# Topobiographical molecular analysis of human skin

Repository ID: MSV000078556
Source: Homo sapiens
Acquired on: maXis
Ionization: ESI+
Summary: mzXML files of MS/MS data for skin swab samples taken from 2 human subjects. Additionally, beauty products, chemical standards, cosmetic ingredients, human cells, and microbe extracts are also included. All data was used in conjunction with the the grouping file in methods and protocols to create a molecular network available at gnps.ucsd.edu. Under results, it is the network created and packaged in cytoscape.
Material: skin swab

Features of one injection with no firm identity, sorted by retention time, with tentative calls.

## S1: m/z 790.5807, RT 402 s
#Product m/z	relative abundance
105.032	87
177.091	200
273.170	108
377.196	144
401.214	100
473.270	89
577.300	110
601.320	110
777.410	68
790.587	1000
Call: Best ion formula, uncertain: C39H84NO14+. Estimated probability 0.68.
Chance of each structure for C39H80O14 [M+NH4]+: CCCCCCCCCCCCCOCCOCCOCCOCCOCCOCCOCCOCCOCCOCCOCCOCCOCCO, p=0.41; CC(C)CCCCCCCCCCOCCOCCOCCOCCOCCOCCOCCOCCOCCOCCOCCOCCOCCO, p=0.05; something else, p=0.54
Peak assignments: m/z 105.032 C7H5O+; m/z 177.091 C11H13O2+; m/z 273.170 C14H25O5+; m/z 377.196 C21H29O6+; m/z 790.587 precursor

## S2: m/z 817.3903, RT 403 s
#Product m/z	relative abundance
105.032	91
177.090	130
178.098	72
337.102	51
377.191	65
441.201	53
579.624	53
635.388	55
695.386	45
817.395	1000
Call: Best ion formula, uncertain: C41H62NaO15+. This ion alone may not settle the call. Estimated probability 0.73.
Peak assignments: m/z 105.032 C7H5O+; m/z 177.090 C11H13O2+; m/z 817.395 precursor

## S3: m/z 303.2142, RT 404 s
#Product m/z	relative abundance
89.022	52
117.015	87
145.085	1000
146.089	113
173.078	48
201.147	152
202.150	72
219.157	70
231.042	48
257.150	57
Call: Tentatively dibutyl 2-butoxybutanedioate, CCCCOC(=O)CC(OCCCC)C(=O)OCCCC (C16H30O5, [M+H]+). This scan alone may not settle the call. Estimated probability 0.61.
Chance of each structure for C16H30O5 [M+H]+: dibutyl 2-butoxybutanedioate, CCCCOC(=O)CC(OCCCC)C(=O)OCCCC, p=0.61; something else, p=0.39
Peak assignments: m/z 89.022 C3H5O3+; m/z 145.085 C7H13O3+; m/z 173.078 C8H13O4+; m/z 201.147 C11H21O3+; m/z 219.157 C11H23O4+ (loss of C5H8O)
